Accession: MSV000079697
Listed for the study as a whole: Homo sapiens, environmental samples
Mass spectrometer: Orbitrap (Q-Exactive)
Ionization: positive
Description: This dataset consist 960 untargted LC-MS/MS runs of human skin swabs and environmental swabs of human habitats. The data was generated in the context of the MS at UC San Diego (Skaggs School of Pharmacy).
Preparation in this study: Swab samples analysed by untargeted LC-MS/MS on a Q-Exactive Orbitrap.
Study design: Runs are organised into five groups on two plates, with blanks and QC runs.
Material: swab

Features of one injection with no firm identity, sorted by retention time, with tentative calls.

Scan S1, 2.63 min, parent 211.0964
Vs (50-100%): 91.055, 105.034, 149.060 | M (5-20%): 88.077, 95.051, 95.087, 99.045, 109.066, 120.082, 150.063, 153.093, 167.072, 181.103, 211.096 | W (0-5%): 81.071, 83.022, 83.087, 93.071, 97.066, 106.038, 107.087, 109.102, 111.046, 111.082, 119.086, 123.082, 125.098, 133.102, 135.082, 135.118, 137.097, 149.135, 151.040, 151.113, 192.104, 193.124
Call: Peaks explained: 149.060 C9H9O2+, 105.034 C7H5O+, 99.045 C5H7O2+, 91.055 C7H7+. [M+H]+ of C11H14O4; best candidate, uncertain: 2-(2-Hydroxyethoxy)ethyl benzoate, O=C(OCCOCCO)c1ccccc1.
Possible structures for C11H14O4 [M+H]+ (probability): 2-(2-Hydroxyethoxy)ethyl benzoate, O=C(OCCOCCO)c1ccccc1 0.60 | not listed 0.40

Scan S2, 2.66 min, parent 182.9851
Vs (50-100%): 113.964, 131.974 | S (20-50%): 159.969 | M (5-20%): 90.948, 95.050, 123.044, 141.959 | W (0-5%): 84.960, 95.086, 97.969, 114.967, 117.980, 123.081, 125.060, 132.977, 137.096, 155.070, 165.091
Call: Reads as inorganic or metal-containing ion.

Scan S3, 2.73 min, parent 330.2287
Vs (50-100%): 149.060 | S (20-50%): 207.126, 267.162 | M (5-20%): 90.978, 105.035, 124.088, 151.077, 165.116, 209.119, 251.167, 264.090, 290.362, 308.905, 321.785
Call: Tentative composition C17H32NO5+. A better scan would help confirm this.

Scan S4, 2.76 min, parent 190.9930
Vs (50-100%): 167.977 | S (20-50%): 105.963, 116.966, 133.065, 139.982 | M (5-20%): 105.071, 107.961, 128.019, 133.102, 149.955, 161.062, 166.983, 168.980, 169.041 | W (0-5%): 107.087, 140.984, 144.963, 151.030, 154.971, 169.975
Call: Reads as inorganic or metal-containing ion.

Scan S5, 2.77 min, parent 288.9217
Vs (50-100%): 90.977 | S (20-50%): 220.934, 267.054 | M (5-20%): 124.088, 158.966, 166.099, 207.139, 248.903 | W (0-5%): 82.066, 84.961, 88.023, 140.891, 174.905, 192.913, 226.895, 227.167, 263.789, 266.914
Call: Reads as inorganic or metal-containing ion.

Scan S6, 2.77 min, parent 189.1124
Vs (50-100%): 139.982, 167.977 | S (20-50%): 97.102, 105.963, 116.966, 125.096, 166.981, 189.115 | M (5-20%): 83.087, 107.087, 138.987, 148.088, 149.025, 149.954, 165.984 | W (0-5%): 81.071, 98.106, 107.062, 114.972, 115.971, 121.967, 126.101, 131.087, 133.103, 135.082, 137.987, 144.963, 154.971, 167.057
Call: Fragment formulas: 125.096 C8H13O+, 97.102 C7H13+. Tentative composition C9H17O4+. Much of the strong signal is not assigned to this ion.

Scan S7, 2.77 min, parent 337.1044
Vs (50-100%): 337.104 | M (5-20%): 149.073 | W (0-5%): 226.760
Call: The ion is C18H18NaO5+. Another ion of the same compound would help confirm this.

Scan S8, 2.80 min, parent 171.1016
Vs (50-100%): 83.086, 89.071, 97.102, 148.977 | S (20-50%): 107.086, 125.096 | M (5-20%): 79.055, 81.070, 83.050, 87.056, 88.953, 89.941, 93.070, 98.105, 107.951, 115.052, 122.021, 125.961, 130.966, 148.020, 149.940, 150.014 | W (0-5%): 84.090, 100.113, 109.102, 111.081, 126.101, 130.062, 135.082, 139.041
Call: Fragment formulas: 97.102 C7H13+, 83.086 C6H11+. Ion C9H15O3+, likely [M+H]+ of C9H14O3; structure open.
